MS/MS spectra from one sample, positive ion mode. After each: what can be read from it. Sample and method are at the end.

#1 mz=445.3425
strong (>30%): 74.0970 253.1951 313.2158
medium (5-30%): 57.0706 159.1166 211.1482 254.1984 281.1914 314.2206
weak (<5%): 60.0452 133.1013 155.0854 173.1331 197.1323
Ion formula probably C27H45N2O3+. This ion alone may not settle the call. Elutes at 8.9 min.
Assigned peaks: 57.0706 C4H9+ | 74.0970 C4H12N+ | 155.0854 C12H11+ | 159.1166 C12H15+ | 197.1323 C15H17+ | 211.1482 C16H19+ | 253.1951 C19H25+ loss of C8H20N2O3 | 313.2158 C21H29O2+ loss of C6H16N2O

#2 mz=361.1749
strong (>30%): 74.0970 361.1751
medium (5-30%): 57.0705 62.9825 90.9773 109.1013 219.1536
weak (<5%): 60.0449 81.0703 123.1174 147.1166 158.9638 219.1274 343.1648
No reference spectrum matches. No formula scored well. Fragments with one fitting formula: 147.1166 C11H15+, 123.1174 C9H15+, 109.1013 C8H13+, 81.0703 C6H9+, 60.0449 C2H6NO+. Elutes at 9.0 min.

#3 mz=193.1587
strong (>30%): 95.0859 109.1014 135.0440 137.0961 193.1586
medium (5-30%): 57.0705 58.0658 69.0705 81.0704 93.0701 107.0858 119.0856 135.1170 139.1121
C13H21O+; most likely C13H20O as [M+H]+. No structure assigned. Elutes at 8.7 min.
Assigned peaks: 57.0705 C4H9+ loss of C9H12O | 69.0705 C5H9+ loss of C8H12O | 81.0704 C6H9+ loss of C7H12O | 93.0701 C7H9+ loss of C6H12O | 95.0859 C7H11+ loss of C6H10O | 107.0858 C8H11+ loss of C5H10O | 109.1014 C8H13+ loss of C5H8O | 119.0856 C9H11+ loss of C4H10O | 135.1170 C10H15+ loss of C3H6O | 137.0961 C9H13O+ loss of C4H8 | 139.1121 C9H15O+ loss of C4H6 | 193.1586 precursor

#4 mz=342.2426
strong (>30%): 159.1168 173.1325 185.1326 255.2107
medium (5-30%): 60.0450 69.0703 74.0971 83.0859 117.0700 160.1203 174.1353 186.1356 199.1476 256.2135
C22H32NO2+; most likely C22H31NO2 as [M+H]+. No structure assigned. Likely class: Prenol lipids. Elutes at 8.6 min.
Assigned peaks: 60.0450 C2H6NO+ | 69.0703 C5H9+ | 74.0971 C4H12N+ | 83.0859 C6H11+ | 117.0700 C9H9+ | 159.1168 C12H15+ loss of C10H17NO2 | 173.1325 C13H17+ loss of C9H15NO2 | 185.1326 C14H17+ loss of C8H15NO2 | 199.1476 C15H19+ loss of C7H13NO2 | 255.2107 C19H27+ loss of C3H5NO2
Structure candidates for C22H31NO2 [M+H]+, most likely first: CC(=O)NC(=O)C1(C)CCCC2(C)c3ccc(C(C)C)cc3CCC12 (in silico) (12%) | other (88%)

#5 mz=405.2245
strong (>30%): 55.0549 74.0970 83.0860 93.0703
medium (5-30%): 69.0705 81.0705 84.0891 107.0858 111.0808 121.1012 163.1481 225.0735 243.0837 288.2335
Ion formula probably C21H34NaO6+. This ion alone may not settle the call. Elutes at 8.9 min.
Assigned peaks: 55.0549 C4H7+ | 69.0705 C5H9+ | 81.0705 C6H9+ | 83.0860 C6H11+ | 93.0703 C7H9+ | 107.0858 C8H11+ | 111.0808 C7H11O+ | 121.1012 C9H13+ | 163.1481 C12H19+ | 225.0735 C9H14NaO5+ loss of C12H20O | 243.0837 C9H16NaO6+ loss of C12H18

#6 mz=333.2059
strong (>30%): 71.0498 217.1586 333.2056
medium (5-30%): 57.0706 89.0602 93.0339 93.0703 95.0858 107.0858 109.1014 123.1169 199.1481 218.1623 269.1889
C20H29O4+; most likely C20H28O4 as [M+H]+. No structure assigned. Elutes at 9.0 min.
Assigned peaks: 57.0706 C4H9+ | 71.0498 C4H7O+ | 93.0339 C6H5O+ | 93.0703 C7H9+ | 95.0858 C7H11+ | 107.0858 C8H11+ | 109.1014 C8H13+ | 123.1169 C9H15+ | 199.1481 C15H19+ loss of C5H10O4 | 217.1586 C15H21O+ loss of C5H8O3 | 333.2056 precursor

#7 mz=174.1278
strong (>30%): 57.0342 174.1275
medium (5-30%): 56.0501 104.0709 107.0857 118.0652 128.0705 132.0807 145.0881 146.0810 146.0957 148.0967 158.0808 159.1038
Ion formula probably C12H16N+. Elutes at 8.6 min.

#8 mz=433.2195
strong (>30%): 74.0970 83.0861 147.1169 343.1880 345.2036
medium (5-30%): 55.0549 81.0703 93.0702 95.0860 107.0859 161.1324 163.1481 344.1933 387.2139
Ion formula probably C22H34NaO7+. This ion alone may not settle the call. Elutes at 8.8 min.
Assigned peaks: 55.0549 C4H7+ | 81.0703 C6H9+ | 83.0861 C6H11+ | 93.0702 C7H9+ | 95.0860 C7H11+ | 107.0859 C8H11+ | 147.1169 C11H15+ | 161.1324 C12H17+ | 163.1481 C12H19+ | 343.1880 C19H28NaO4+ loss of C3H6O3 | 345.2036 C19H30NaO4+ loss of C3H4O3 | 387.2139 C21H32NaO5+ loss of CH2O2

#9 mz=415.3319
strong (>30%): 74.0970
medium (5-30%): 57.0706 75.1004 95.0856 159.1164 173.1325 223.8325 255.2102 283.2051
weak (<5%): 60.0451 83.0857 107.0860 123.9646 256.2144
Ion formula probably C26H43N2O2+. Elutes at 8.7 min.
Assigned peaks: 57.0706 C4H9+ | 60.0451 C2H6NO+ | 74.0970 C4H12N+ | 95.0856 C7H11+ | 107.0860 C8H11+ | 159.1164 C12H15+ | 173.1325 C13H17+ | 255.2102 C19H27+ loss of C7H16N2O2 | 283.2051 C20H27O+ loss of C6H16N2O

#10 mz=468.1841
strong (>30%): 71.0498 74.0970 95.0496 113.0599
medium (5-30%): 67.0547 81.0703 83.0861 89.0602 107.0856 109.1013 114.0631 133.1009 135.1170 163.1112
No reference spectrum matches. No formula scored well. Fragments with one fitting formula: 135.1170 C10H15+, 133.1009 C10H13+, 113.0599 C6H9O2+, 109.1013 C8H13+, 107.0856 C8H11+, 95.0496 C6H7O+, 89.0602 C4H9O2+, 81.0703 C6H9+, 74.0970 C4H12N+, 67.0547 C5H7+. Elutes at 8.9 min.

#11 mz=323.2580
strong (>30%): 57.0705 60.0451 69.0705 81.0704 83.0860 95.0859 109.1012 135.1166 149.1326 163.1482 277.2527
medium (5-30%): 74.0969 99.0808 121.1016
C20H35O3+; most likely C20H34O3 as [M+H]+. No structure assigned. Elutes at 8.6 min.
Assigned peaks: 57.0705 C4H9+ | 69.0705 C5H9+ | 81.0704 C6H9+ | 83.0860 C6H11+ | 95.0859 C7H11+ | 99.0808 C6H11O+ | 109.1012 C8H13+ | 121.1016 C9H13+ | 135.1166 C10H15+ loss of C10H20O3 | 149.1326 C11H17+ loss of C9H18O3 | 163.1482 C12H19+ loss of C8H16O3 | 277.2527 C19H33O+ loss of CH2O2
Structure candidates for C20H34O3 [M+H]+, most likely first: Imbricatolic Acid, C=C1CCC2C(C)(C(=O)O)CCCC2(C)C1CCC(C)CCO (13%) | other (87%)

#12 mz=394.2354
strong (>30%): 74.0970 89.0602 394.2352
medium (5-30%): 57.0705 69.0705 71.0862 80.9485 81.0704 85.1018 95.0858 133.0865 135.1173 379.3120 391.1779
Ion formula probably C23H33NNaO3+. This ion alone may not settle the call. Elutes at 9.0 min.
Assigned peaks: 57.0705 C4H9+ | 69.0705 C5H9+ | 71.0862 C5H11+ | 74.0970 C4H12N+ | 81.0704 C6H9+ | 85.1018 C6H13+ | 95.0858 C7H11+ | 135.1173 C10H15+ | 394.2352 precursor

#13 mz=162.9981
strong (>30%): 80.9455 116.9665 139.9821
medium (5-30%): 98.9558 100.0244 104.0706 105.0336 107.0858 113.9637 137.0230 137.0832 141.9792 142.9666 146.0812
Likely inorganic or metal-containing ion. A better scan would help confirm this. Elutes at 8.7 min.

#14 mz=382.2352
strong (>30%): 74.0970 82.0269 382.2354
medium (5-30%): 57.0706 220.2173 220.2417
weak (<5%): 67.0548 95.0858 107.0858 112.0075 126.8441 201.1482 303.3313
C22H33NNaO3+; most likely C22H33NO3 as [M+Na]+. No structure assigned. A better scan would help confirm this. Elutes at 8.6 min.
Assigned peaks: 57.0706 C4H9+ | 67.0548 C5H7+ | 74.0970 C4H12N+ | 82.0269 C2H5NNaO+ | 95.0858 C7H11+ | 107.0858 C8H11+ | 201.1482 C11H21O3+ loss of C11H12NNa | 382.2354 precursor
Structure candidates for C22H33NO3 [M+Na]+, most likely first: CC(=O)NC1CCC2(C)C(=CCC3C2CCC2(C)C(C(=O)O)CCC32)C1 (26%) | CC1(C(=O)O)CCCC2(C)C3CC4C#CC3(CCC12)CC4C[N+](C)(C)[O-] (7%) | other (67%)

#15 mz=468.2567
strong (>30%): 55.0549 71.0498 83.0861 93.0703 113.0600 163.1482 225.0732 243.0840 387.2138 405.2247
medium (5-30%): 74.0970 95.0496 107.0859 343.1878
Ion formula probably C22H39NNaO8+. This ion alone may not settle the call. Elutes at 8.8 min.
Assigned peaks: 55.0549 C4H7+ | 71.0498 C4H7O+ | 74.0970 C4H12N+ | 83.0861 C6H11+ | 93.0703 C7H9+ | 95.0496 C6H7O+ | 107.0859 C8H11+ | 113.0600 C6H9O2+ | 163.1482 C12H19+ | 225.0732 C9H14NaO5+ | 243.0840 C9H16NaO6+ | 405.2247 C21H34NaO6+ loss of CH5NO2

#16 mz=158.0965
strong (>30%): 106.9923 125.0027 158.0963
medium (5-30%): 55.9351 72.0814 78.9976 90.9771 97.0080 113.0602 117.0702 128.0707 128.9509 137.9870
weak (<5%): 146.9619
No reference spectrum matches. No formula scored well. Fragments with one fitting formula: 117.0702 C9H9+. Elutes at 8.6 min.

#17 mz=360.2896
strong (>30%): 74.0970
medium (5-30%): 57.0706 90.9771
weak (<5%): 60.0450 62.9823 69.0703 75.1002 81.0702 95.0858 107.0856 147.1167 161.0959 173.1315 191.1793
Ion formula probably C23H38NO2+. Elutes at 8.9 min.
Assigned peaks: 57.0706 C4H9+ | 74.0970 C4H12N+

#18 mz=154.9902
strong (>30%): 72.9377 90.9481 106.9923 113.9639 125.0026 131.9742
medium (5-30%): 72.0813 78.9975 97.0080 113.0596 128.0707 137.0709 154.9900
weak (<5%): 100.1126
Reads as iron adduct ion (FeC4H7N2O+). Elutes at 8.7 min.

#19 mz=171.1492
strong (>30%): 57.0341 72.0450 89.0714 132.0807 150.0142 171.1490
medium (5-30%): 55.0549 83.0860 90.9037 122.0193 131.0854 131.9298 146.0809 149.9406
C9H19N2O+; most likely C9H18N2O as [M+H]+. No structure assigned. Elutes at 8.6 min.
Assigned peaks: 55.0549 C4H7+ loss of C5H12N2O | 57.0341 C3H5O+ loss of C6H14N2 | 72.0450 C3H6NO+ loss of C6H13N | 83.0860 C6H11+ loss of C3H8N2O | 89.0714 C3H9N2O+ loss of C6H10 | 171.1490 precursor

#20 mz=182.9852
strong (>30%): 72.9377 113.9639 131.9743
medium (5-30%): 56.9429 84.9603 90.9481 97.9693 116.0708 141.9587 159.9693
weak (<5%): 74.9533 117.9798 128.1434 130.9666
Likely inorganic or metal-containing ion. Elutes at 8.5 min.

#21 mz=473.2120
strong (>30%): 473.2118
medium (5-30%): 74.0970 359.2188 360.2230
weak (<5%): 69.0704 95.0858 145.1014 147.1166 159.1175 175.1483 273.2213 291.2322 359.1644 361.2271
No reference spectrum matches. No formula scored well. Fragments with one fitting formula: 147.1166 C11H15+, 145.1014 C11H13+, 74.0970 C4H12N+. Elutes at 8.8 min.

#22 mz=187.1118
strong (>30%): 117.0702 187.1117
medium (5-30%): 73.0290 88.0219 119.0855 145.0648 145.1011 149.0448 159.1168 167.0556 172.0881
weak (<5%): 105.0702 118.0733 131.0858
Ion formula probably C13H15O+. May be an in-source fragment. Elutes at 8.9 min.
Assigned peaks: 105.0702 C8H9+ loss of C5H6O | 117.0702 C9H9+ loss of C4H6O | 119.0855 C9H11+ loss of C4H4O | 131.0858 C10H11+ loss of C3H4O | 145.0648 C10H9O+ loss of C3H6 | 145.1011 C11H13+ loss of C2H2O | 159.1168 C12H15+ loss of CO | 172.0881 C12H12O+• | 187.1117 precursor

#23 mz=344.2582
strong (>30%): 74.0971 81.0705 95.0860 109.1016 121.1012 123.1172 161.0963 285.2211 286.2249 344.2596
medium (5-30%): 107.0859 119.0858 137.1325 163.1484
Ion formula probably C22H34NO2+. Elutes at 8.9 min.
Assigned peaks: 74.0971 C4H12N+ | 81.0705 C6H9+ | 95.0860 C7H11+ | 107.0859 C8H11+ | 109.1016 C8H13+ | 119.0858 C9H11+ | 121.1012 C9H13+ | 123.1172 C9H15+ | 137.1325 C10H17+ | 161.0963 C11H13O+ loss of C11H21NO | 163.1484 C12H19+ loss of C10H15NO2 | 285.2211 C20H29O+ loss of C2H5NO | 344.2596 precursor

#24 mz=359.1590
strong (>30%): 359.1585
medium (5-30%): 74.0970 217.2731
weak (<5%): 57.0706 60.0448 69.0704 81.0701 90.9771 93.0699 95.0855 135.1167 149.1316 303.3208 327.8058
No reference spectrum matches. No formula scored well. Fragments with one fitting formula: 135.1167 C10H15+, 95.0855 C7H11+, 93.0699 C7H9+, 81.0701 C6H9+, 74.0970 C4H12N+, 69.0704 C5H9+, 60.0448 C2H6NO+. Elutes at 8.8 min.

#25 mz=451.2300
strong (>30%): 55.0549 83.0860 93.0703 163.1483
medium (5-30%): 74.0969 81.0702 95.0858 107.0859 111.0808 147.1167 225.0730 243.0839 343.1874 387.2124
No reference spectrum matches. No formula scored well. Fragments with one fitting formula: 163.1483 C12H19+, 147.1167 C11H15+, 111.0808 C7H11O+, 107.0859 C8H11+, 95.0858 C7H11+, 93.0703 C7H9+, 83.0860 C6H11+, 81.0702 C6H9+, 74.0969 C4H12N+. Elutes at 8.8 min.

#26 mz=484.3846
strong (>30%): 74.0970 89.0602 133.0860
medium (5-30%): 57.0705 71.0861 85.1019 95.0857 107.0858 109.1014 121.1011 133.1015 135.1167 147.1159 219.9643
Ion formula probably C24H54NO8+. Elutes at 8.9 min.
Assigned peaks: 57.0705 C4H9+ | 71.0861 C5H11+ | 85.1019 C6H13+ | 89.0602 C4H9O2+ | 95.0857 C7H11+ | 107.0858 C8H11+ | 109.1014 C8H13+ | 121.1011 C9H13+ | 133.0860 C6H13O3+ | 133.1015 C10H13+ | 135.1167 C10H15+

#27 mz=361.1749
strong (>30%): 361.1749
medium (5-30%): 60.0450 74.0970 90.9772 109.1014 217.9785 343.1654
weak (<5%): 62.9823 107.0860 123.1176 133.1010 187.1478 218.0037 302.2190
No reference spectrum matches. No formula scored well. Mass differences fit H2O to 343.1654. Fragments with one fitting formula: 133.1010 C10H13+, 109.1014 C8H13+, 107.0860 C8H11+. Elutes at 8.5 min.

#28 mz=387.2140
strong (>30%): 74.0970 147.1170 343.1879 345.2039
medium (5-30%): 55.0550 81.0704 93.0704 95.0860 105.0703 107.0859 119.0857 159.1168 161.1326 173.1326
C21H32NaO5+; most likely C21H32O5 as [M+Na]+. No structure assigned. Elutes at 8.8 min.
Assigned peaks: 55.0550 C4H7+ | 81.0704 C6H9+ | 93.0704 C7H9+ | 95.0860 C7H11+ | 105.0703 C8H9+ | 107.0859 C8H11+ | 119.0857 C9H11+ | 147.1170 C11H15+ | 159.1168 C12H15+ | 161.1326 C12H17+ | 173.1326 C13H17+ | 343.1879 C19H28NaO4+ loss of C2H4O | 345.2039 C19H30NaO4+ loss of C2H2O

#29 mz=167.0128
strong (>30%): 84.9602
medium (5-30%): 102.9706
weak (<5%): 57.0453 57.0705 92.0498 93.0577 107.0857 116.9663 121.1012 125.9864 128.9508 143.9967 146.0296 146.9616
Likely inorganic or metal-containing ion. Elutes at 8.7 min.

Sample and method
Source given for the study: environmental samples
MS platform: Q Exactive HF
Preparation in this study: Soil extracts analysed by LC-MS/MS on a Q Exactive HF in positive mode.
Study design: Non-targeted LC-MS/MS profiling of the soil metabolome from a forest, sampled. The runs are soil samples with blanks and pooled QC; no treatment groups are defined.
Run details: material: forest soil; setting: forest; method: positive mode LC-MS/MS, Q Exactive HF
Data set: Tuebingen Forest Soil Meta-Metabolome
MassIVE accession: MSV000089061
